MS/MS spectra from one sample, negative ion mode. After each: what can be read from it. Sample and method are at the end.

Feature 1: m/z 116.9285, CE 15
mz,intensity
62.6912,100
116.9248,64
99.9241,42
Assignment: Reads as inorganic or metal-containing ion. A better scan would help confirm this. Elutes at 11.1 min.

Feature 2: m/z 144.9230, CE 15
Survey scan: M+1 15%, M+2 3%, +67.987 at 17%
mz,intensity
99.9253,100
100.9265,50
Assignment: Reads as inorganic or metal-containing ion. A better scan would help confirm this. Elutes at 11.1 min.

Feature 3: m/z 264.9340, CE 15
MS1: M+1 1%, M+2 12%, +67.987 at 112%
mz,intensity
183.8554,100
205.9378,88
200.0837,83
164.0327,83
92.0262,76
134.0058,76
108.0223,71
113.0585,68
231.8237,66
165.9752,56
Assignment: Reads as inorganic or metal-containing ion. A better scan would help confirm this. Elutes at 11.2 min.

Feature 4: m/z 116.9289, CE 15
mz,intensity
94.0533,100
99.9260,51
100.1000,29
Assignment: Reads as inorganic or metal-containing ion. A better scan would help confirm this. Elutes at 11.4 min.

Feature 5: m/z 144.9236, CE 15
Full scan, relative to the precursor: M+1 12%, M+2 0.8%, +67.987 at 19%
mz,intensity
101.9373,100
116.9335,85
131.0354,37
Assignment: Reads as inorganic or metal-containing ion. A better scan would help confirm this. Elutes at 11.4 min.

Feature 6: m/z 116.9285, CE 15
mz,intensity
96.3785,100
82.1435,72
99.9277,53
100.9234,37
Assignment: Reads as inorganic or metal-containing ion. A better scan would help confirm this. Elutes at 11.5 min.

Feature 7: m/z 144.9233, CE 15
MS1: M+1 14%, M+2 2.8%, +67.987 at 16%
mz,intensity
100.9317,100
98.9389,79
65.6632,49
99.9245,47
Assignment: Reads as inorganic or metal-containing ion. A better scan would help confirm this. Elutes at 11.5 min.

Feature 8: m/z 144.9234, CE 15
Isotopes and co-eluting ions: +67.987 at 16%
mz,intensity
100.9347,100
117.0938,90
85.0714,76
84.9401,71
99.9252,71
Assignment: Reads as inorganic or metal-containing ion. A better scan would help confirm this. Elutes at 11.6 min.

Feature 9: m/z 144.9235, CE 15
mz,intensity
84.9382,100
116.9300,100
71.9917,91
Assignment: Reads as inorganic or metal-containing ion. A better scan would help confirm this. Elutes at 12.0 min.

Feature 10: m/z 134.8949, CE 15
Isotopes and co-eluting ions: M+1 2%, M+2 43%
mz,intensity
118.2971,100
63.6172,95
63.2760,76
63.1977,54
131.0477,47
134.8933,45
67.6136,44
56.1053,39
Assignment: Reads as inorganic or metal-containing ion. A better scan would help confirm this. Elutes at 12.1 min.

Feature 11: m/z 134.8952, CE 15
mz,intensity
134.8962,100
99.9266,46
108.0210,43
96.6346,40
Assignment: Reads as inorganic or metal-containing ion. A better scan would help confirm this. Elutes at 12.2 min.

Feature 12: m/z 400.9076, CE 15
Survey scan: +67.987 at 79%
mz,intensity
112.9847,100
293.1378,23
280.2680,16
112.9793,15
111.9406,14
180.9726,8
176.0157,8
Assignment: Likely salt cluster ion: C6H6O12Na4K-. A better scan would help confirm this. Elutes at 12.5 min.

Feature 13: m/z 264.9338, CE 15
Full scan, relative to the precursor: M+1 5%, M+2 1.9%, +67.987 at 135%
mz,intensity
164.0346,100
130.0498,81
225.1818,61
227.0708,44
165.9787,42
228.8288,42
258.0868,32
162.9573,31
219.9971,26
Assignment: Reads as inorganic or metal-containing ion. A better scan would help confirm this. Elutes at 12.6 min.

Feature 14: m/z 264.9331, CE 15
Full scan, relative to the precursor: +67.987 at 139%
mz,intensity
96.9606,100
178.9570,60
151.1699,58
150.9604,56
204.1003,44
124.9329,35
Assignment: Reads as inorganic or metal-containing ion. A better scan would help confirm this. Elutes at 13.1 min.

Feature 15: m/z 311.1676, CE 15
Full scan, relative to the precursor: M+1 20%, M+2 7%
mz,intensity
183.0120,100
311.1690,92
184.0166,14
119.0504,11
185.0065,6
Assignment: Ion C17H27O3S-, likely [M-H]- of C17H28O3S; structure open. A better scan would help confirm this. Elutes at 13.2 min.
Peak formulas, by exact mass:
- 119.0504 C8H7O-
- 183.0120 C8H7O3S-
- 311.1690 C17H27O3S- (precursor)
Structure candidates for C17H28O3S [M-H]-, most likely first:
- 5% 4-undecan-3-ylbenzenesulfonic acid, CCCCCCCCC(CC)c1ccc(S(=O)(=O)O)cc1
- 4% 4-undecan-6-ylbenzenesulfonic acid, CCCCCC(CCCCC)c1ccc(S(=O)(=O)O)cc1
- 3% C11-LAS, CCCCCCC(CCCC)c1ccc(S(=O)(=O)O)cc1
- 3% 4-undecan-4-ylbenzenesulfonic acid, CCCCCCCC(CCC)c1ccc(S(=O)(=O)O)cc1 (in silico)
- 85% not listed

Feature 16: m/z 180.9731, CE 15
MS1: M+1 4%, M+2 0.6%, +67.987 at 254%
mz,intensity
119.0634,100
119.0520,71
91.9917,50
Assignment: Tentative composition C3HF3NaO4-. Another ion of the same compound would help confirm this. Some main peaks are unassigned, so the spectrum may be mixed. Elutes at 13.2 min.

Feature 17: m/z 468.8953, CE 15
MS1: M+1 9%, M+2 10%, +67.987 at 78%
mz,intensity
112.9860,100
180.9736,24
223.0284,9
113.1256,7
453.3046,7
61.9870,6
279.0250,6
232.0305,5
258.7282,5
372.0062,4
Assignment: Likely salt cluster ion: C7H7O14Na5K-. Elutes at 13.3 min.

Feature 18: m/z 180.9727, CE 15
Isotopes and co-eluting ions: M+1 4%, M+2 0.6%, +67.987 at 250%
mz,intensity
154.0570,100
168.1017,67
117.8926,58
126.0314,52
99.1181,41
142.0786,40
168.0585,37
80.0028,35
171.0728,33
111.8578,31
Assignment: No formula scored well. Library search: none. Elutes at 13.3 min.

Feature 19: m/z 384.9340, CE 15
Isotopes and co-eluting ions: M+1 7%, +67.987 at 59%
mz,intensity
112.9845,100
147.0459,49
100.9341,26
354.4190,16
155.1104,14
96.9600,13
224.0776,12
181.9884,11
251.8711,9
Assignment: Reads as inorganic or metal-containing ion. A better scan would help confirm this. Elutes at 13.4 min.

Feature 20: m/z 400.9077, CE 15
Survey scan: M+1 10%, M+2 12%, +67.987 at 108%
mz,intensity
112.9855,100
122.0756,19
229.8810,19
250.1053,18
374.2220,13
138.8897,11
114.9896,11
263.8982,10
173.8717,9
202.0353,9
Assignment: Reads as inorganic or metal-containing ion. A better scan would help confirm this. Elutes at 13.4 min.

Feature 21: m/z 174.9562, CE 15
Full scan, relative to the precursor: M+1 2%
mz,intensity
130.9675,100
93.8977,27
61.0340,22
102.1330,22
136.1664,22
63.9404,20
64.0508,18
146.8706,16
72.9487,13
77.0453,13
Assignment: Tentative composition CH5O6P2-. Some main peaks are unassigned, so the spectrum may be mixed. Elutes at 13.5 min.

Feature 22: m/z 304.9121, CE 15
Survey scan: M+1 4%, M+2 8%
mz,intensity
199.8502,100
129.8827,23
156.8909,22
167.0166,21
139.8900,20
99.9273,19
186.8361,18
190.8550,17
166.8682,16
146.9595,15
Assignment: Reads as inorganic or metal-containing ion. A better scan would help confirm this. Elutes at 13.5 min.

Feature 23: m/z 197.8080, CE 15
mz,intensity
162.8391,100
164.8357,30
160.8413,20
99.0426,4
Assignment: Reads as inorganic or metal-containing ion. A better scan would help confirm this. Elutes at 13.6 min.

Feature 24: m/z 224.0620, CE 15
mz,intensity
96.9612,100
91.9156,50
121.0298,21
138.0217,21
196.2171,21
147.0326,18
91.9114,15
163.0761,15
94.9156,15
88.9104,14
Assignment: Reads as multiply charged ion. Another ion of the same compound would help confirm this. Elutes at 13.6 min.

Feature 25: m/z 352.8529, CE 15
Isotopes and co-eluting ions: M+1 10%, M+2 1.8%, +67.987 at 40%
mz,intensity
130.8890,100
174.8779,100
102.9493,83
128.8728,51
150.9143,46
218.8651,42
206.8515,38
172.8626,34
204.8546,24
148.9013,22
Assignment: Reads as inorganic or metal-containing ion. A better scan would help confirm this. Elutes at 13.6 min.

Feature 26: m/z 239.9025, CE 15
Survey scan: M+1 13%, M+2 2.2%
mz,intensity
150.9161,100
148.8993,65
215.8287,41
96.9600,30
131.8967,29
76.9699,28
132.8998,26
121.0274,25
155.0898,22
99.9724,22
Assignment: Reads as inorganic or metal-containing ion. A better scan would help confirm this. Elutes at 13.7 min.

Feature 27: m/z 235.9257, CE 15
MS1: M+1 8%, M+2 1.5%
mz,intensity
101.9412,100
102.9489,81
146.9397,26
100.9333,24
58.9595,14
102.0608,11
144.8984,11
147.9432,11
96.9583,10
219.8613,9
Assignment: Reads as inorganic or metal-containing ion. Elutes at 13.8 min.

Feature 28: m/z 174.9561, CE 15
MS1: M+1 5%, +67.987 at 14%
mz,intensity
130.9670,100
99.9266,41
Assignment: Reads as inorganic or metal-containing ion. A better scan would help confirm this. Elutes at 13.8 min.

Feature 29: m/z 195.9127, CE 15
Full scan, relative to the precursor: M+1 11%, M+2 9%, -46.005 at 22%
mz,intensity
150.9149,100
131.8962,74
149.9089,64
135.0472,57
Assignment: The ion is C5HCl3NO-. A better scan would help confirm this. Some main peaks are unassigned, so the spectrum may be mixed. Elutes at 13.8 min.

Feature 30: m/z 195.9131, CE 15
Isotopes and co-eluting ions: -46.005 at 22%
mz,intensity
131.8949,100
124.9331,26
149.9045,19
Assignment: Tentative composition C5HCl3NO-. Some main peaks are unassigned, so the spectrum may be mixed. Elutes at 14.0 min.

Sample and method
Instrument: Waters SYNAPT G2-S
